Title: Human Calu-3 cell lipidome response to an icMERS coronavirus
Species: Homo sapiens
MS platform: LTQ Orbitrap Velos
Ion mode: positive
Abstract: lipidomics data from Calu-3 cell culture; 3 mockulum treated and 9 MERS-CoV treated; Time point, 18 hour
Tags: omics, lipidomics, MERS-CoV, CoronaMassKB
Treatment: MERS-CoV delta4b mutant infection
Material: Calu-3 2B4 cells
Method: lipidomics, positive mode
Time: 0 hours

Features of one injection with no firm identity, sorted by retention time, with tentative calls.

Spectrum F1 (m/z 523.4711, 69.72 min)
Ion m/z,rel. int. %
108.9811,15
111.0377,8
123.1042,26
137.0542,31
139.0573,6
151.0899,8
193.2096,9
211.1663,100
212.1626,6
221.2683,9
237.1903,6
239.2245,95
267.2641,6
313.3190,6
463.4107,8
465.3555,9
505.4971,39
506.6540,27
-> Composition C33H63O4+; not identified further. This scan alone may not settle the call.

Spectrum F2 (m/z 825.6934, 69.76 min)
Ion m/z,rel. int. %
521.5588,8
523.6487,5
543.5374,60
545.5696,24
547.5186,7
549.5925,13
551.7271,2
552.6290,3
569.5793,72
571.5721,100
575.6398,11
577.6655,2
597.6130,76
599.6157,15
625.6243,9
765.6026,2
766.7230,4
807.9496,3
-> Composition C51H94NaO6+; not identified further. This scan alone may not settle the call.

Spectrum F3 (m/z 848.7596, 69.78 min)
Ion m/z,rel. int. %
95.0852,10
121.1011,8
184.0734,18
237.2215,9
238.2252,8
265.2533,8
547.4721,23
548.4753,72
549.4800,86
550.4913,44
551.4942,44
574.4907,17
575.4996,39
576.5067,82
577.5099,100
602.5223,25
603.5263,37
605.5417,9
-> Tentative composition C53H100NO6+. What was isolated is the M+2 isotope of that ion.

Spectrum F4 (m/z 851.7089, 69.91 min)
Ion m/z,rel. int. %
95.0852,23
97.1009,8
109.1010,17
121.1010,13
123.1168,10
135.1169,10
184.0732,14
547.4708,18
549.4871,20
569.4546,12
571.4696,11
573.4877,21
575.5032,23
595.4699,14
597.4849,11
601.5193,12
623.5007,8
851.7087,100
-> Fragments with one fitting formula: 135.1169 C10H15+, 123.1168 C9H15+, 121.1010 C9H13+, 109.1010 C8H13+, 97.1009 C7H13+, 95.0852 C7H11+. No confident formula. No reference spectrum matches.

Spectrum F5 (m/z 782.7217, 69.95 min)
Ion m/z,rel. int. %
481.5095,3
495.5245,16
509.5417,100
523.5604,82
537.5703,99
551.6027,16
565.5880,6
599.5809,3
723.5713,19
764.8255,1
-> Tentative composition C48H96NO6+.

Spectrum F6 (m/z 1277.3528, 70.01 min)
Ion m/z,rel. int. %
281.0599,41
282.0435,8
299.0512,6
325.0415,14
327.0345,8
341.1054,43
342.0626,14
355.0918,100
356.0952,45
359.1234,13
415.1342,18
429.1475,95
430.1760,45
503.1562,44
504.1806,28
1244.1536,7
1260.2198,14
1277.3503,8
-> Reads as siloxane background ion. This scan alone may not settle the call.

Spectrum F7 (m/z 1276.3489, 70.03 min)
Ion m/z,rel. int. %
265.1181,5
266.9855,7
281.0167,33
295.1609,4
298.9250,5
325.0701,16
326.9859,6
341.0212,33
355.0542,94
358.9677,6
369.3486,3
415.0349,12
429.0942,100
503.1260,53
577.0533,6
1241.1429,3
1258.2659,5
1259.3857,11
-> Reads as siloxane background ion. This scan alone may not settle the call.

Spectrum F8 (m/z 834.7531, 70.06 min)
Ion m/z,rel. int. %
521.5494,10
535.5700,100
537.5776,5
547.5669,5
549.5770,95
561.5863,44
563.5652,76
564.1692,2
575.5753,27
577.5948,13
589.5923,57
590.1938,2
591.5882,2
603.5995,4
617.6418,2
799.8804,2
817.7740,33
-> Tentative composition C52H100NO6+.
Peak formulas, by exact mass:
- 575.5753 = C39H75O2+
- 589.5923 = C40H77O2+

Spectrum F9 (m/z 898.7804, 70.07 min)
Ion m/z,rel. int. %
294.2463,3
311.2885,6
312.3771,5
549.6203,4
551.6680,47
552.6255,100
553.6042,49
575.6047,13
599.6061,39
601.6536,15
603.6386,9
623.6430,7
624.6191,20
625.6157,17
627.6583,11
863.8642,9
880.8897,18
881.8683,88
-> Tentative composition C57H104NO6+. This scan alone may not settle the call.

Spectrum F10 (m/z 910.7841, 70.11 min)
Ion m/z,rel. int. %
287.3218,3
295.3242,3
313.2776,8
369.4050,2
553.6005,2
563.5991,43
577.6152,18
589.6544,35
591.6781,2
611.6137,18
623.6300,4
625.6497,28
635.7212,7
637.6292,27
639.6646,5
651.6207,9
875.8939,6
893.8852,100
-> Tentative composition C58H104NO6+. This scan alone may not settle the call.
Peak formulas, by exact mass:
- 611.6137 = C43H79O+
- 625.6497 = C41H85O3+
- 637.6292 = C45H81O+
- 639.6646 = C42H87O3+

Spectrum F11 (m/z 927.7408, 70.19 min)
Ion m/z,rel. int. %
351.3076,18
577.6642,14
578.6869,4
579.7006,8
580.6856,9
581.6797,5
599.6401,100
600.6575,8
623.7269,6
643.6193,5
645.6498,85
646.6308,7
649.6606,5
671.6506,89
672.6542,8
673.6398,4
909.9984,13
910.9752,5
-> Composition C59H100NaO6+; not identified further. Class: Glycerolipids. This scan alone may not settle the call.
Peak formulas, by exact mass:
- 577.6642 = C41H85+
- 643.6193 = C47H79+
- 645.6498 = C42H86NaO2+
- 671.6506 = C49H83+

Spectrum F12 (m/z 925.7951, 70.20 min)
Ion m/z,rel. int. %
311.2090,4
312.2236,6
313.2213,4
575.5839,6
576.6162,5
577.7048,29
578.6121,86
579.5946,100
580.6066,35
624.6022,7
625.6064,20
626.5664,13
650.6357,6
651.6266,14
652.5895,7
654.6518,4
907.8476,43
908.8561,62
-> Tentative composition C58H105N2O6+. This ion alone may not settle the call.

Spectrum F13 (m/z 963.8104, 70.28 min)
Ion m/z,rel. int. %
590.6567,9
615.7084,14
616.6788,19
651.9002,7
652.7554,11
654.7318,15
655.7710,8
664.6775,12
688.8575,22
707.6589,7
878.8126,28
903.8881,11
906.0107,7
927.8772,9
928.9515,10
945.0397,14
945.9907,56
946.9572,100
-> Tentative composition C61H107N2O6+. This ion alone may not settle the call.

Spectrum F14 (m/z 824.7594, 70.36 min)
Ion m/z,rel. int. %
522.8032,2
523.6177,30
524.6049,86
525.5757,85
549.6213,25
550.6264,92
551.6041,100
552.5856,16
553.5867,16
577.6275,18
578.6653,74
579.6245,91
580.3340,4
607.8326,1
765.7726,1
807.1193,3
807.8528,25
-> Tentative composition C51H100NO6+. What was isolated is the M+2 isotope of that ion.

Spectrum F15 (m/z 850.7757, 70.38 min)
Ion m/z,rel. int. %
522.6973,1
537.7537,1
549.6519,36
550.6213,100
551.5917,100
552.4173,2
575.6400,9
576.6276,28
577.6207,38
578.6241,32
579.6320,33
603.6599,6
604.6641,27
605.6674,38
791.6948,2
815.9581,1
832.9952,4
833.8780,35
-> Tentative composition C53H102NO6+. What was isolated is the M+2 isotope of that ion.
